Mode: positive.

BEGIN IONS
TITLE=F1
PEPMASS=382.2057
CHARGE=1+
95.0857 54 C7H11+
173.0424 22 C11H9S+
175.0580 36 C11H11S+
193.0685 43 C11H13OS+
195.1171 22 C15H15+
201.0736 100 C13H13S+
215.0895 43
217.0687 27
224.1565 33 C17H20+•
257.1362 56 C17H21S+
275.1467 30 C17H23OS+
347.1684 51 C20H27O3S+ (loss of H2O + NH3)
364.1951 54 C20H30NO3S+ (loss of H2O)
382.2059 55 precursor
END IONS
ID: Tentative composition C20H32NO4S+. (p = 0.70). RT 8.9 min.

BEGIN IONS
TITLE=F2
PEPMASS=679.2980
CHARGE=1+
138.0916 27 C8H12NO+
166.0866 53 C9H12NO2+
172.0396 23 C10H6NO2+
204.0660 100 C11H10NO3+
279.1128 16 C17H15N2O2+
293.1283 17 C18H17N2O2+
297.1234 33 C17H17N2O3+
299.1388 18 C17H19N2O3+
309.1232 26 C18H17N2O3+
325.1187 27 C18H17N2O4+
337.1186 71 C19H17N2O4+
464.2212 25
490.1982 40 C27H28N3O6+
522.2245 75 C28H32N3O7+
END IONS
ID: Tentatively Hv-NCC-1, COC(=O)C1C(=O)c2c([nH]c(Cc3[nH]c(C=O)c(C)c3CCO)c2C)C1c1[nH]c(CC2NC(=O)C(C(O)CO)=C2C)c(C)c1CCC(=O)O (C35H42N4O10, [M+H]+). Class: Tetrapyrroles and derivatives. (p = 0.57). RT 8.9 min.
Candidates for C35H42N4O10 [M+H]+, with the chance of each: Hv-NCC-1, COC(=O)C1C(=O)c2c([nH]c(Cc3[nH]c(C=O)c(C)c3CCO)c2C)C1c1[nH]c(CC2NC(=O)C(C(O)CO)=C2C)c(C)c1CCC(=O)O, p=0.57; none of these, p=0.43

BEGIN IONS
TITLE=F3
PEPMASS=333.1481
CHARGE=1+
86.0061 27 C3H4NS+
97.0109 22 C5H5S+
109.1014 19 C8H13+
116.0167 20 C4H6NOS+
137.0963 30 C9H13O+
154.1230 17 C9H16NO+
169.0685 19 C9H13OS+
184.1333 19 C10H18NO2+
212.1108 63 C11H18NOS+
230.1208 32 C11H20NO2S+
230.1397 29 C11H20NO4+
240.1060 18 C12H18NO2S+ (loss of C2H7NO3)
298.1105 23 C14H20NO4S+ (loss of H2O + NH3)
333.1485 100 precursor
END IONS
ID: C14H25N2O5S+; most likely C14H24N2O5S as [M+H]+. No structure assigned. Class: Carboxylic acids and derivatives. (p = 0.89). RT 9.0 min.
Candidates for C14H24N2O5S [M+H]+, with the chance of each: O=C(O)CCCCCCCC1NC(C(=O)NCC(=O)O)CS1 (in silico), p=0.17; none of these, p=0.83

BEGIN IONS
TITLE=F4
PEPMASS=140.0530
74.0968 1
86.0061 1 C3H4NS+ (loss of C4H6)
94.0653 2 C6H8N+ (loss of CH2S)
98.0061 17 C4H4NS+ (loss of C3H6)
98.9843 2
99.0139 6
100.0218 1 C4H6NS+ (loss of C3H4)
112.0217 4 C5H6NS+ (loss of C2H4)
112.0759 2
116.0167 11
116.9722 13
122.0604 2
125.0297 6 C6H7NS+•
140.0531 100 precursor
END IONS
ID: Tentative composition C7H10NS+. (p = 0.70). RT 9.0 min.
Candidates for C7H11NOS [M+H-H2O]+, with the chance of each: 1-(1,3-thiazol-2-yl)butan-1-ol, CCCC(O)c1nccs1, p=0.24; 2-methyl-1-(1,3-thiazol-2-yl)propan-1-ol, CC(C)C(O)c1nccs1, p=0.03; none of these, p=0.73

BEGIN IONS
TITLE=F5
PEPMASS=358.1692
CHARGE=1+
81.0338 12 C5H5O+
84.0447 15 C4H6NO+
86.0062 28 C3H4NS+
88.0396 100 C3H6NO2+
95.0493 13 C6H7O+
97.0109 45 C5H5S+
107.0494 26 C7H7O+
117.0576 16 C8H7N+•
122.0603 12 C7H8NO+
132.0117 34 C4H6NO2S+
138.0375 14 C7H8NS+
139.0215 53 C7H7OS+
150.0376 26 C8H8NS+
196.0430 17 C9H10NO2S+
END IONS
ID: Tentative composition C17H28NO5S+. (p = 0.69). RT 8.7 min.

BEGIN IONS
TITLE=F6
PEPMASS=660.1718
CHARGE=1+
70.0292 14 C3H4NO+
145.0611 100 C5H9N2O3+
172.0396 10
190.0502 9 C10H8NO3+
195.0114 18 C9H7O3S+
204.0660 25 C11H10NO3+
211.0717 13 C9H11N2O4+
264.0328 29
303.1338 12 C16H19N2O4+
415.1526 9
474.1670 13
475.1699 11
627.2464 14
628.2501 20
END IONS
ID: C26H34N3O15S+; most likely C26H33N3O15S as [M+H]+. No structure assigned. Class: Carboxylic acids and derivatives. A better scan would help confirm this. (p = 0.79). RT 9.0 min.

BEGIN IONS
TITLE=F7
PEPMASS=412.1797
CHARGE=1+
73.0288 36 C3H5O2+
95.0857 23 C7H11+
135.0265 33 C8H7S+
163.0216 100 C9H7OS+
179.0529 39 C10H11OS+
235.0792 86 C13H15O2S+
251.0734 21 C13H15O3S+
251.1098 23 C14H19O2S+
291.1592 21 C17H23O4+
296.1314 18 C15H22NO3S+
323.1316 79 C17H23O4S+ (loss of C3H7NO2)
324.1269 22 C16H22NO4S+ (loss of C4H8O2)
394.1661 25
412.1754 48 precursor
END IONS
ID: Tentative composition C20H30NO6S+. (p = 0.69). RT 9.1 min.

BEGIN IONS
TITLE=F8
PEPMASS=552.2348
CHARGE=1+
138.0916 9 C8H12NO+
166.0868 9 C9H12NO2+
279.1126 8 C17H15N2O2+
311.1024 6 C17H15N2O4+
327.1344 9 C18H19N2O4+
335.1029 11 C19H15N2O4+
339.1349 56 C19H19N2O4+
354.1217 7
355.1298 21 C19H19N2O5+
367.1299 46 C20H19N2O5+
488.1828 15 C27H26N3O6+ (loss of C2H8O2)
492.2136 8 C27H30N3O6+ (loss of C2H4O2)
520.2090 100 C28H30N3O7+ (loss of CH4O)
552.2357 8 precursor
END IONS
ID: C29H34N3O8+; most likely C29H33N3O8 as [M+H]+. No structure assigned. Class: Tetrapyrroles and derivatives. (p = 0.76). RT 8.9 min.

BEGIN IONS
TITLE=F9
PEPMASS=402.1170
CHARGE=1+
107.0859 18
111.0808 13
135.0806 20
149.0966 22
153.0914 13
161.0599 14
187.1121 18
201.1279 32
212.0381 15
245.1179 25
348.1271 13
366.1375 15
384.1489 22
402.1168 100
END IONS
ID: Small ions: 149.0966 C10H13O+, 111.0808 C7H11O+, 107.0859 C8H11+. No confident formula. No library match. RT 8.9 min.

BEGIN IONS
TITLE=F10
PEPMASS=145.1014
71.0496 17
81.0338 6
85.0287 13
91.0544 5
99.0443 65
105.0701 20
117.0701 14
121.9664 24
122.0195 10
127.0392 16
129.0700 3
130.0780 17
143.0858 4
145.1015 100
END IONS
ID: Tentative composition C11H13+. RT 8.8 min.

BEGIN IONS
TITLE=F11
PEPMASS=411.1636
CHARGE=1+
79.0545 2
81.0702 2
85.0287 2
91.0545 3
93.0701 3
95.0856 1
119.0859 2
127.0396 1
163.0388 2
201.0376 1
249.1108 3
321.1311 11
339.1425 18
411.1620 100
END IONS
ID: Mass differences fit C6H10O5 to 249.1108. Small ions: 127.0396 C6H7O3+, 119.0859 C9H11+, 95.0856 C7H11+, 93.0701 C7H9+, 91.0545 C7H7+, 85.0287 C4H5O2+, 81.0702 C6H9+, 79.0545 C6H7+. Tentative formulas, best first: C18H28NaO9+ 0.25. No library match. RT 8.9 min.

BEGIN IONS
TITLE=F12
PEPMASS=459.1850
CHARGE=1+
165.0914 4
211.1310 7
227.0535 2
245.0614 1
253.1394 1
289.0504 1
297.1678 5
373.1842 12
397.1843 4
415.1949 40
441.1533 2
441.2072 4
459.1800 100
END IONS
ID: Mass differences fit CO2 to 415.1949, C3H2O3 to 373.1842. No confident formula. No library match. RT 8.8 min.

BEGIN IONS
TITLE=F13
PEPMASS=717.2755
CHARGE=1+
179.0558 7
180.0635 15 C7H11NNaO3+
191.0719 3
347.1003 5
375.0964 11
484.1849 9
487.1724 3
488.1837 3
500.1801 5
528.1752 100
529.1788 3
560.2018 59
685.2499 16 C34H38N4NaO10+ (loss of CH4O)
717.2736 41 precursor
END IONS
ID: C35H42N4NaO11+; most likely C35H42N4O11 as [M+Na]+. No structure assigned. Class: Tetrapyrroles and derivatives. This ion alone may not settle the call. (p = 0.82). RT 8.8 min.

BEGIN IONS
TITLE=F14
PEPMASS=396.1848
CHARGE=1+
73.0288 67 C3H5O2+
88.0395 32 C3H6NO2+
153.0372 20 C8H9OS+
165.0372 20 C9H9OS+
203.1433 16 C14H19O+
221.0999 18 C13H17OS+
235.1157 50 C14H19OS+
237.1311 27 C14H21OS+
275.1648 17 C17H23O3+
307.1362 100 C17H23O3S+ (loss of C3H7NO2)
308.1318 26 C16H22NO3S+ (loss of C4H8O2)
309.1519 26 C17H25O3S+ (loss of C3H5NO2)
378.1749 15 C20H28NO4S+ (loss of H2O)
396.1835 44 precursor
END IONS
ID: Tentatively latrunculin B, CC1=CC(=O)OC2CC(CCC(C)C=CCC1)OC(O)(C1CSC(=O)N1)C2 or a related isomer (C20H29NO5S, [M+H]+). A better scan would help confirm this. (p = 0.54). RT 9.1 min.
Candidates for C20H29NO5S [M+H]+, with the chance of each: latrunculin B, CC1=CC(=O)OC2CC(CCC(C)C=CCC1)OC(O)(C1CSC(=O)N1)C2, p=0.32; none of these, p=0.68

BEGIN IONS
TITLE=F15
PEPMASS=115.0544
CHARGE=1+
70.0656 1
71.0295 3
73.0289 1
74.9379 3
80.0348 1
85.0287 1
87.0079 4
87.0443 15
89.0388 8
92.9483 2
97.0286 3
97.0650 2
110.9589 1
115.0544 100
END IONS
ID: Composition C9H7+; not identified further. Possibly formed in the source. RT 8.7 min.

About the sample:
Source: Solanum lycopersicum
Mass spectrometer: Q Exactive
Study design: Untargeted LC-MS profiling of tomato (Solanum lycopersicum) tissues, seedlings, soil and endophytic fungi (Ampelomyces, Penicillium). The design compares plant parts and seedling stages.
Material: Mesocarp
Extract: methanol-water (1:1)
Method: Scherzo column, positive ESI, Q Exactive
Study: Tomato Endophyte Positive Mode
Repository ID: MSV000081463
